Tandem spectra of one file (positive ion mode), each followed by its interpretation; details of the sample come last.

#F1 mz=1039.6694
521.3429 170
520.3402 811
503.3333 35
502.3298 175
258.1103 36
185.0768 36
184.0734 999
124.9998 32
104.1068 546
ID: Tentative composition C52H101N2O14P2+. RT = 6.8 min.
Peak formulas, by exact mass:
184.0734: C5H15NO4P+
104.1068: C5H14NO+

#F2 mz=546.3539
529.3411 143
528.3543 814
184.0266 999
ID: Tentative composition C28H53NO7P+. A better scan would help confirm this. RT = 7.0 min

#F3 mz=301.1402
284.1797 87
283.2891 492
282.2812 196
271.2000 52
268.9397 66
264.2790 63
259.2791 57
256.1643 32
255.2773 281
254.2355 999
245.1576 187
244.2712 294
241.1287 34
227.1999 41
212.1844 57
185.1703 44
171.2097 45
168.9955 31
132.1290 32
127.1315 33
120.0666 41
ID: Tentative composition C16H22NaO4+. RT = 7.0 min

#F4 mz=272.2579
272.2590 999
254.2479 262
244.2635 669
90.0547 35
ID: C16H34NO2+; most likely C16H33NO2 as [M+H]+. No structure assigned. RT = 7.0 min.
Peak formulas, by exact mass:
272.2590: C16H34NO2+ precursor
254.2479: C16H32NO+ (loss of H2O)
244.2635: C15H34NO+ (loss of CO)
90.0547: C3H8NO2+ (loss of C13H26)

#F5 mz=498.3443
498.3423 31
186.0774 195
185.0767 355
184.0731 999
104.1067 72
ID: Tentative composition C24H51NO7P+. What was isolated is the M+2 isotope of that ion. RT = 7.2 min

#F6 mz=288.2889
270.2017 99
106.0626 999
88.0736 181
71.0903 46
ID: The ion is C17H38NO2+. Some main peaks are unassigned, so the spectrum may be mixed. RT = 7.3 min

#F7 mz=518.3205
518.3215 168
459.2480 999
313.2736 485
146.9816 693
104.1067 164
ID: Tentatively the lipid LPC 16:0 (C24H50NO7P, [M+Na]+). RT = 7.3 min.
Peak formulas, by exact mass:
518.3215: C24H50NNaO7P+ precursor
459.2480: C21H41NaO7P+ (loss of C3H9N)
313.2736: C19H37O3+
146.9816: C2H5NaO4P+
104.1067: C5H14NO+

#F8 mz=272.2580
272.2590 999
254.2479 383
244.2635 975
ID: C16H34NO2+; most likely C16H33NO2 as [M+H]+. No structure assigned. RT = 7.3 min.
Peak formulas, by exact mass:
272.2590: C16H34NO2+ precursor
254.2479: C16H32NO+ (loss of H2O)
244.2635: C15H34NO+ (loss of CO)

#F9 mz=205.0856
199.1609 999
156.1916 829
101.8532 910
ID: Tentative composition C12H13O3+. A better scan would help confirm this. RT = 7.3 min

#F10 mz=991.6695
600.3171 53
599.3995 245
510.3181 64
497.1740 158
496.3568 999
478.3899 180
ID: The ion is C48H101N2O14P2+. A better scan would help confirm this. RT = 7.4 min.
Peak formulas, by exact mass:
510.3181: C24H49NO8P+
496.3568: C35H46NO+
478.3899: C29H52NO4+

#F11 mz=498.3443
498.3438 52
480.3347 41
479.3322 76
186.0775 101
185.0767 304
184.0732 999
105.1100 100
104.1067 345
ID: Tentative composition C24H51NO7P+. What was isolated is the M+2 isotope of that ion. RT = 7.4 min

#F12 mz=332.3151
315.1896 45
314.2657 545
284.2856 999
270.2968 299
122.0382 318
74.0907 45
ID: Tentative composition C19H42NO3+. A better scan would help confirm this. Some main peaks are unassigned, so the spectrum may be mixed. RT = 7.4 min

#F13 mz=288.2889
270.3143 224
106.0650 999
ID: The ion is C17H38NO2+. RT = 7.4 min

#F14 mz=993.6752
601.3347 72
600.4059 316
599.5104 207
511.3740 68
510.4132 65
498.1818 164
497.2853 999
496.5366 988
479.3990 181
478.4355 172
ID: Tentative composition C48H101N2O14P2+. What was isolated is the M+2 isotope of that ion. RT = 7.4 min

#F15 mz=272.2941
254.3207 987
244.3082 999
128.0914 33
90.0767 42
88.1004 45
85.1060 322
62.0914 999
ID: Tentative composition C17H38NO+. A better scan would help confirm this. Some main peaks are unassigned, so the spectrum may be mixed. RT = 7.5 min

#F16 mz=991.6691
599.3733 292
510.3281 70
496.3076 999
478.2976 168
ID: The ion is C48H101N2O14P2+. A better scan would help confirm this. RT = 7.5 min

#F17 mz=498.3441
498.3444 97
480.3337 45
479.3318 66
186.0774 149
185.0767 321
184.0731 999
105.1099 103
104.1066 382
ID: Tentative composition C24H51NO7P+. What was isolated is the M+2 isotope of that ion. RT = 7.5 min

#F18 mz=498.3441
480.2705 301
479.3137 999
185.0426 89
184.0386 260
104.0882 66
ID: Tentative composition C24H51NO7P+. What was isolated is the M+2 isotope of that ion. RT = 7.5 min

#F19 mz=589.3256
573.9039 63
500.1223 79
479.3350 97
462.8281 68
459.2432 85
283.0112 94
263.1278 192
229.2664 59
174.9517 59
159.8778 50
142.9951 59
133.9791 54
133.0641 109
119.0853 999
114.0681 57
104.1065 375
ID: Fragments with one fitting formula: 119.0853 C9H11+, 104.1065 C5H14NO+. Commonly read as 104.1065 (choline), though other structures fit. RT = 7.5 min

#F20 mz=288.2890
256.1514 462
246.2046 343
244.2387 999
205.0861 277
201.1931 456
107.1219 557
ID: The ion is C17H38NO2+. RT = 7.6 min

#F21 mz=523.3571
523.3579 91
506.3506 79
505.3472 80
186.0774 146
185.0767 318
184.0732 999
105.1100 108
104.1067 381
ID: The ion is C26H53NO7P+. What was isolated is the M+1 isotope of that ion. RT = 7.6 min

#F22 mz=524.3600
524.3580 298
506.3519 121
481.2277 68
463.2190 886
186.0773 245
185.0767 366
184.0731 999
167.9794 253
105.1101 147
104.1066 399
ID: Tentative composition C26H53NO7P+. What was isolated is the M+2 isotope of that ion. RT = 7.8 min

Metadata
Organism or sample type: Homo sapiens
Study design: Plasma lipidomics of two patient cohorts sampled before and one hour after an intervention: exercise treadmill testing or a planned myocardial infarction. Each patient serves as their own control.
Sample metadata: extract: modified Folch chloroform/methanol; material: plasma; method: LC-MS positive mode, Orbitrap Velos, CSH column
Dataset: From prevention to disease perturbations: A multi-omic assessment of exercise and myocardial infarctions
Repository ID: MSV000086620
